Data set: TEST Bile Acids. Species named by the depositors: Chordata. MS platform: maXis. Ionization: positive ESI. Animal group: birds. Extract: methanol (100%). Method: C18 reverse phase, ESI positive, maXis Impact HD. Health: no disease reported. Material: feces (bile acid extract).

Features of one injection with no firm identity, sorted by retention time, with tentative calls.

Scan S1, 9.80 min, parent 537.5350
282.2787:100[C18H36NO+] 283.2820:18 281.2946:14[C18H37N2+] 299.3050:14[C18H39N2O+] 300.3091:3
Assignment: [M+H]+ of C34H68N2O2; a weak lead is N-[2-(hexadecanoylamino)ethyl]hexadecanamide, CCCCCCCCCCCCCCCC(=O)NCCNC(=O)CCCCCCCCCCCCCCC or something close to it. Class: Fatty Acyls.
Chance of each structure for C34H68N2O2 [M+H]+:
- N-[2-(hexadecanoylamino)ethyl]hexadecanamide, CCCCCCCCCCCCCCCC(=O)NCCNC(=O)CCCCCCCCCCCCCCC: 0.55
- not listed: 0.45

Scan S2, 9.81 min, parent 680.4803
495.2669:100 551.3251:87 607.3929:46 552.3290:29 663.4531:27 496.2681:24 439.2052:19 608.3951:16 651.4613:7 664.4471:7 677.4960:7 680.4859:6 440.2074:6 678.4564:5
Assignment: [M+NH4]+ of C42H63O4P, probably Tris(2,4-di-tert-butylphenyl)phosphate, CC(C)(C)c1ccc(OP(=O)(Oc2ccc(C(C)(C)C)cc2C(C)(C)C)Oc2ccc(C(C)(C)C)cc2C(C)(C)C)c(C(C)(C)C)c1.

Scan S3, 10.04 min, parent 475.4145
107.0494:100[C7H7O+] 149.0592:55[C9H9O2+] 163.1114:39[C11H15O+] 150.0591:7 251.0465:6 121.0634:5 205.1236:3 473.3498:3 117.9577:3 206.1192:3
Assignment: [M+H]+ of C31H54O3; a weak lead is octadecyl 3-(3-tert-butyl-4-hydroxyphenyl)propanoate, CCCCCCCCCCCCCCCCCCOC(=O)CCc1ccc(O)c(C(C)(C)C)c1 or something close to it. Class: Fatty Acyls.
Chance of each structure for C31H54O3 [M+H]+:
- octadecyl 3-(3-tert-butyl-4-hydroxyphenyl)propanoate, CCCCCCCCCCCCCCCCCCOC(=O)CCc1ccc(O)c(C(C)(C)C)c1: 0.69
- tetradecyl 3-(3,5-ditert-butyl-4-hydroxyphenyl)propanoate, CCCCCCCCCCCCCCOC(=O)CCc1cc(C(C)(C)C)c(O)c(C(C)(C)C)c1: 0.04
- not listed: 0.27

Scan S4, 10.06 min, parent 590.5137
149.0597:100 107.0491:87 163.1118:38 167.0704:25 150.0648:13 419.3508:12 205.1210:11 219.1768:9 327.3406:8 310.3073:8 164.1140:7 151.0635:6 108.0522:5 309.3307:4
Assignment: Formula candidates: C37H68NO4+ (49% of fragment height). If C37H68NO4+: fragments: 419.3508 C27H47O3+, 167.0704 C9H11O3+, 163.1118 C11H15O+, 149.0597 C9H9O2+, 107.0491 C7H7O+.

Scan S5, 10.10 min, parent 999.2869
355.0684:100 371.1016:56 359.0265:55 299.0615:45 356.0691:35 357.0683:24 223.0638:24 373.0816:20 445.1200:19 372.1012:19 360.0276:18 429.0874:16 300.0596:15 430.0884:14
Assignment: Reads as siloxane background ion.

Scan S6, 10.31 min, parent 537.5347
282.2791:100[C18H36NO+] 283.2816:20 299.3018:11 281.2920:9 256.2635:4 300.3139:4 254.2479:3 307.1040:3 135.1226:3 284.2913:3 284.3401:2 475.2715:2 135.9708:2 115.9648:2
Assignment: [M+H]+ of C34H68N2O2; a weak lead is N-[2-(hexadecanoylamino)ethyl]hexadecanamide, CCCCCCCCCCCCCCCC(=O)NCCNC(=O)CCCCCCCCCCCCCCC or something close to it. A better scan would help confirm this.
Chance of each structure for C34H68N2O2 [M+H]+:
- N-[2-(hexadecanoylamino)ethyl]hexadecanamide, CCCCCCCCCCCCCCCC(=O)NCCNC(=O)CCCCCCCCCCCCCCC: 0.67
- not listed: 0.33

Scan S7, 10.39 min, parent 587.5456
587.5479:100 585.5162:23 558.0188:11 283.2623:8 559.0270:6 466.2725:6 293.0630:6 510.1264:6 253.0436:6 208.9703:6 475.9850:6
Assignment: Best ion formula, uncertain: C36H72N2NaO2+. This ion alone may not settle the call.

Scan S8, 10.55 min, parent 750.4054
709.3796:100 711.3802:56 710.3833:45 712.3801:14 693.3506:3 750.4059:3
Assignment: Formula candidates: C37H61NNaO13+ (81% of fragment height).

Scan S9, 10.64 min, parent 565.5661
282.2788:100[C18H36NO+] 310.3096:93[C20H40NO+] 311.3129:20 283.2827:17 299.3052:17[C18H39N2O+] 281.2946:15[C18H37N2+] 309.3262:15[C20H41N2+] 327.3358:14[C20H43N2O+] 565.5583:4 300.3071:4 328.3399:3 284.2871:2
Assignment: Likely N-[2-(hexadecanoylamino)ethyl]octadecanamide, CCCCCCCCCCCCCCCCCC(=O)NCCNC(=O)CCCCCCCCCCCCCCC or a close isomer (C36H72N2O2, [M+H]+). Class: Fatty Acyls.
Chance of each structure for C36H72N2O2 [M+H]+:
- N-[2-(hexadecanoylamino)ethyl]octadecanamide, CCCCCCCCCCCCCCCCCC(=O)NCCNC(=O)CCCCCCCCCCCCCCC: 0.73
- not listed: 0.27

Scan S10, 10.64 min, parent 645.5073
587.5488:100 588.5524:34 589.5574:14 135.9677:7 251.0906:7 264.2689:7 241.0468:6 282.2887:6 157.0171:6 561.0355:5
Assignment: Reads as inorganic or metal-containing ion.

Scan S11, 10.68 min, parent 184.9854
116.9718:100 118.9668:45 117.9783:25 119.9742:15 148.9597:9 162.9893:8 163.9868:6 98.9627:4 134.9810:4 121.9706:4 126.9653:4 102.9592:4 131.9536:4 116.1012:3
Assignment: Reads as inorganic or metal-containing ion.

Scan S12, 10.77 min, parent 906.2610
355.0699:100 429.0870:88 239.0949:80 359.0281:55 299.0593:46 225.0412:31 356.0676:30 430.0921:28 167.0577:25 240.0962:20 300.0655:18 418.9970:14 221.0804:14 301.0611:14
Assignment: Reads as siloxane background ion.

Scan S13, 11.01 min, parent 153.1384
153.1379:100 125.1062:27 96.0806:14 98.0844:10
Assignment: Ion formula C9H17N2+; adduct and structure open.

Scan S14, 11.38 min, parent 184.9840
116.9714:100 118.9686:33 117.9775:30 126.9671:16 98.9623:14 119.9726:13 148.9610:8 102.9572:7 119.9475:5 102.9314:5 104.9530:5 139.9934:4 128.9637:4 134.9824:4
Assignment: Reads as inorganic or metal-containing ion.

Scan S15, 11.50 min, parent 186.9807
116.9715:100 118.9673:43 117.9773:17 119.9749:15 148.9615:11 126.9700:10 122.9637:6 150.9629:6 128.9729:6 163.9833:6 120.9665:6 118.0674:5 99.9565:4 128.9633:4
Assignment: Reads as inorganic or metal-containing ion.

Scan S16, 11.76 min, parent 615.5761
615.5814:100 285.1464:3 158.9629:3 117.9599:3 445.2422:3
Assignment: Reads as inorganic or metal-containing ion. A better scan would help confirm this.

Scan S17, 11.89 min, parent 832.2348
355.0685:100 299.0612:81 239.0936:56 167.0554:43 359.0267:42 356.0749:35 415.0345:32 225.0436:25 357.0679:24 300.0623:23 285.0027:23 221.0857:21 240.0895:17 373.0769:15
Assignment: Reads as siloxane background ion.

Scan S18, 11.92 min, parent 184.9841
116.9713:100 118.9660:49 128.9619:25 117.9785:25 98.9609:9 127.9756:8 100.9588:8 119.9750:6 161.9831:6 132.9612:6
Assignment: Reads as inorganic or metal-containing ion.

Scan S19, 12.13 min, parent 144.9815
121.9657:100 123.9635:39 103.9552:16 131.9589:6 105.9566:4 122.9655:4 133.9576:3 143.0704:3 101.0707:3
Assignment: Reads as inorganic or metal-containing ion.

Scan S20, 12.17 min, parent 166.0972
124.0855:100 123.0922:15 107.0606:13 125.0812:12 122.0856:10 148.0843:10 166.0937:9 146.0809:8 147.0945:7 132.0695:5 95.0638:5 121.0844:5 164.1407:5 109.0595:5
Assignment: Ion formula C8H12N3O+; adduct and structure open. A better scan would help confirm this.

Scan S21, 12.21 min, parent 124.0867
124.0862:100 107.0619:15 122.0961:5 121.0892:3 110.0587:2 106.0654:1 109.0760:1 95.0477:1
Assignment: Best ion formula, uncertain: C6H10N3+. May be an in-source fragment.

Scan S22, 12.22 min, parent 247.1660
124.0868:100[C6H10N3+ loss of C6H9N3] 148.0868:28[C8H10N3+ loss of C4H9N3] 165.1130:12[C8H13N4+ loss of C4H6N2] 125.0888:9 107.0611:5[C6H7N2+ loss of C6H12N4] 149.0909:4 189.1124:3 206.1391:2
Assignment: Best ion formula, uncertain: C12H19N6+.

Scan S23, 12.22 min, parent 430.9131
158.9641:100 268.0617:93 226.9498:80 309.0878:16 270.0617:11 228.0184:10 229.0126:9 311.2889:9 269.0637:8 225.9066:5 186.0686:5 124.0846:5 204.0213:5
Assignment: Likely salt cluster ion: C6O6F9Na4+.

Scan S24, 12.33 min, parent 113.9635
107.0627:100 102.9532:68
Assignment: Reads as inorganic or metal-containing ion. A better scan would help confirm this.

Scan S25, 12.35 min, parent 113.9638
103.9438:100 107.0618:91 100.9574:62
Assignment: Reads as inorganic or metal-containing ion. A better scan would help confirm this.

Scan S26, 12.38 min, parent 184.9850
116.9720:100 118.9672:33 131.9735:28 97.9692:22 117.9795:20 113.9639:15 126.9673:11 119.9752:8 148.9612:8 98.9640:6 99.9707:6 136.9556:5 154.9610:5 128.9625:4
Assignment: Reads as inorganic or metal-containing ion.

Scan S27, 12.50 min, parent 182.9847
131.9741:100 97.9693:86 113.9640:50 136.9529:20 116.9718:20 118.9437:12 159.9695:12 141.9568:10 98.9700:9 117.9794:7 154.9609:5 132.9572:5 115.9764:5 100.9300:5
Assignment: Reads as inorganic or metal-containing ion.

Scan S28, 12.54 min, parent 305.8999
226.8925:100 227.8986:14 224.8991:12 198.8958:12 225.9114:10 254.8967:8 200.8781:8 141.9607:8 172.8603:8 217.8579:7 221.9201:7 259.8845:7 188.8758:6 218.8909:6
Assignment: Reads as inorganic or metal-containing ion.

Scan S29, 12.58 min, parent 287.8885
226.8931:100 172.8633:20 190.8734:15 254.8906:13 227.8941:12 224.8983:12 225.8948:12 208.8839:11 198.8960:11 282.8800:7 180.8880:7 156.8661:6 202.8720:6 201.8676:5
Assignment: Reads as inorganic or metal-containing ion.
